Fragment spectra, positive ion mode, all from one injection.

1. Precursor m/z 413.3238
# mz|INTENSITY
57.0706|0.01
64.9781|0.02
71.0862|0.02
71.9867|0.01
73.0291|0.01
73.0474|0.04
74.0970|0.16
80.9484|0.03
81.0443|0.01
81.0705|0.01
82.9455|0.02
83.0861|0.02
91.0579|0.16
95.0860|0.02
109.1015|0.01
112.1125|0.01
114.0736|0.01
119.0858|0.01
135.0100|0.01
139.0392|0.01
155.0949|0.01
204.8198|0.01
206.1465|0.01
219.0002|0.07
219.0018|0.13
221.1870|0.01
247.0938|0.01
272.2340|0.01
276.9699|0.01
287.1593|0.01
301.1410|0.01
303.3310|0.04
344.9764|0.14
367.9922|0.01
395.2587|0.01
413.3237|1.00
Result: No confident formula. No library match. tR 1869 s.

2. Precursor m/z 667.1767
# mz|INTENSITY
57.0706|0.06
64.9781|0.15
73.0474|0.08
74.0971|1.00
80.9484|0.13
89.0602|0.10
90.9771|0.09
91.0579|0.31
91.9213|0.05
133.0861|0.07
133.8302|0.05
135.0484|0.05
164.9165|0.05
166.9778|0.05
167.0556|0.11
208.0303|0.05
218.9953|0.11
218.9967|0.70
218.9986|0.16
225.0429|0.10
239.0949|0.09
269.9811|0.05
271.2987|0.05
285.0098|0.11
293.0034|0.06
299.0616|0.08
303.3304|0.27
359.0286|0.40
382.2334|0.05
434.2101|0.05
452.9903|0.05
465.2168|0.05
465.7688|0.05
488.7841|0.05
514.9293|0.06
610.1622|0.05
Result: No confident formula. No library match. tR 1871 s.

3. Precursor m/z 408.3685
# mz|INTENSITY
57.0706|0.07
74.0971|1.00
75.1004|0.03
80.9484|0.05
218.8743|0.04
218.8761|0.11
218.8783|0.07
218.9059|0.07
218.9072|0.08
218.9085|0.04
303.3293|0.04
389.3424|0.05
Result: No confident formula. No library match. tR 1891 s.

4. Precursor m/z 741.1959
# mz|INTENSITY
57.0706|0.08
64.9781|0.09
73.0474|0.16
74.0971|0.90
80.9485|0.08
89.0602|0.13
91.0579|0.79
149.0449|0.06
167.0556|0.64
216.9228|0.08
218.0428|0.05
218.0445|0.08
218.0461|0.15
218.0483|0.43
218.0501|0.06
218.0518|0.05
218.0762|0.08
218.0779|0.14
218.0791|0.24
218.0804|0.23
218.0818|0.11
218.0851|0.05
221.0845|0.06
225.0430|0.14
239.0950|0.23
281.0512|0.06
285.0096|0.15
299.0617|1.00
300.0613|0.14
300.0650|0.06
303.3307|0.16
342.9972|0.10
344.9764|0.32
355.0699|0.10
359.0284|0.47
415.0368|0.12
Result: Reads as siloxane background ion. tR 1900 s.

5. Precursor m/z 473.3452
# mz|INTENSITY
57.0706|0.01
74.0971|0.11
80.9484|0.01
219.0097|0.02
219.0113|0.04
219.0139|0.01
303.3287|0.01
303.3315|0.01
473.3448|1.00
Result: No confident formula. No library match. tR 1904 s.

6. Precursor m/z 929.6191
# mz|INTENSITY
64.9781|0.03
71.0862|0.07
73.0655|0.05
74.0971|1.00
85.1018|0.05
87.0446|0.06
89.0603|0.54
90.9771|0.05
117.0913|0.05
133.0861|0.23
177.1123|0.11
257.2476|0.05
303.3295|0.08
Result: No confident formula. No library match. tR 1923 s.

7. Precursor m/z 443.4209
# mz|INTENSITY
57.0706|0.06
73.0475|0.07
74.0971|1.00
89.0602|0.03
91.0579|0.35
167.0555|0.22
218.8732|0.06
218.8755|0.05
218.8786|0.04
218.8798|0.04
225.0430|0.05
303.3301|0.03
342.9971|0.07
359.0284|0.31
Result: No confident formula. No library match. tR 1924 s.

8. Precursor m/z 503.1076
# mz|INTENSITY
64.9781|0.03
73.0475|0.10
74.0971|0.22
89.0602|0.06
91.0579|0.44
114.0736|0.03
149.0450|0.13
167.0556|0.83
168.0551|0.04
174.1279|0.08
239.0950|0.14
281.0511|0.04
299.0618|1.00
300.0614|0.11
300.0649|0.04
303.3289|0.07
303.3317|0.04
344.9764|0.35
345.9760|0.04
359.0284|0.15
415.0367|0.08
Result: Reads as siloxane background ion. tR 1937 s.

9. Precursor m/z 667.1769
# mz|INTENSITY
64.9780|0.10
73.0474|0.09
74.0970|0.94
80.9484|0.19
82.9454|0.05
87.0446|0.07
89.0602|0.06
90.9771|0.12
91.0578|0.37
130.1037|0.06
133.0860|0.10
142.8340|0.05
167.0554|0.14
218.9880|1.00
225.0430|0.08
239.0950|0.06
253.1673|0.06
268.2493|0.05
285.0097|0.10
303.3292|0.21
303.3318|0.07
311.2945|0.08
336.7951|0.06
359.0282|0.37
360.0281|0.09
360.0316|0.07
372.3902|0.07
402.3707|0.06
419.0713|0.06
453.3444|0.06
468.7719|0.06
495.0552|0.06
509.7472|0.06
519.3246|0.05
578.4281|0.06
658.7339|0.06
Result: No confident formula. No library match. tR 1940 s.

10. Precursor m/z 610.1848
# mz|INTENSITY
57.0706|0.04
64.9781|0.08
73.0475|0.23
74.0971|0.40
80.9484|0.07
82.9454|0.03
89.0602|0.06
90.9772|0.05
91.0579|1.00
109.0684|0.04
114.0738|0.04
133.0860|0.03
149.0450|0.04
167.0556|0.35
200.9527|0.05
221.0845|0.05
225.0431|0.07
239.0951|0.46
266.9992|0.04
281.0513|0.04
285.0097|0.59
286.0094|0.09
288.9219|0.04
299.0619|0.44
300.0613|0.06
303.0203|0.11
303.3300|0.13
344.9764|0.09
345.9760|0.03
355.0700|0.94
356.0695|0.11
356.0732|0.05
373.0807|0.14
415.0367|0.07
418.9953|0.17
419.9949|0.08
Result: Reads as siloxane background ion. tR 1950 s.

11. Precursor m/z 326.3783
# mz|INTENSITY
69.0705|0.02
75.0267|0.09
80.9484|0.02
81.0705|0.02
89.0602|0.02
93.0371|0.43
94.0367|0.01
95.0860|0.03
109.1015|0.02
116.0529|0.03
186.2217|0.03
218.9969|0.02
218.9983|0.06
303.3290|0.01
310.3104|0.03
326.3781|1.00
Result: Best ion formula, uncertain: C22H48N+. tR 1951 s.

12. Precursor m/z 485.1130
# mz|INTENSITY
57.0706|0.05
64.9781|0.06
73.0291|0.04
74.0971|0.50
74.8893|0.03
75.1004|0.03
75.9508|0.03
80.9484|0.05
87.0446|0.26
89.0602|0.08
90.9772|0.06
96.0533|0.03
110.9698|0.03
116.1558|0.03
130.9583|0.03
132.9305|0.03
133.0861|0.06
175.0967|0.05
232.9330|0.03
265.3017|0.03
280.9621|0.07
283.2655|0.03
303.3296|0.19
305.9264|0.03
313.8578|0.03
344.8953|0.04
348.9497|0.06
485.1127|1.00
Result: No confident formula. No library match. tR 1953 s.

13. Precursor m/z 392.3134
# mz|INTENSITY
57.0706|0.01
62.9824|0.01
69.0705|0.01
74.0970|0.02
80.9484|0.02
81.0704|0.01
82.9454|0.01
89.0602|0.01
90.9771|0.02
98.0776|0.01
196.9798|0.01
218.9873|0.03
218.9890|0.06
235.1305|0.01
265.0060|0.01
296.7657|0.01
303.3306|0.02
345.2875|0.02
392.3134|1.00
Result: No confident formula. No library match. tR 1979 s.

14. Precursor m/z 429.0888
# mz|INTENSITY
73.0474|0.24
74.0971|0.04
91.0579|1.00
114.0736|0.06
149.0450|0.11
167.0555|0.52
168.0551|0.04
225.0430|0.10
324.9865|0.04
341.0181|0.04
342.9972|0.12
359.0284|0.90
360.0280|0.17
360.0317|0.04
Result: Reads as siloxane background ion. tR 1992 s.

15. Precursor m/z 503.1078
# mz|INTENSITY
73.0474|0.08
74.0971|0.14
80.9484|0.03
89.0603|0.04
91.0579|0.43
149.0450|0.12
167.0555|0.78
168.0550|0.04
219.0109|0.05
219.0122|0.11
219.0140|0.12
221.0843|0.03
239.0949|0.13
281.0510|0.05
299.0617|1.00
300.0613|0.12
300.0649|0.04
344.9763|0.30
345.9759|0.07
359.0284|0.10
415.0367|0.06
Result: Reads as siloxane background ion. tR 2016 s.

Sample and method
Mass spectrometer: Q Exactive HF
Run type: blank
Dataset: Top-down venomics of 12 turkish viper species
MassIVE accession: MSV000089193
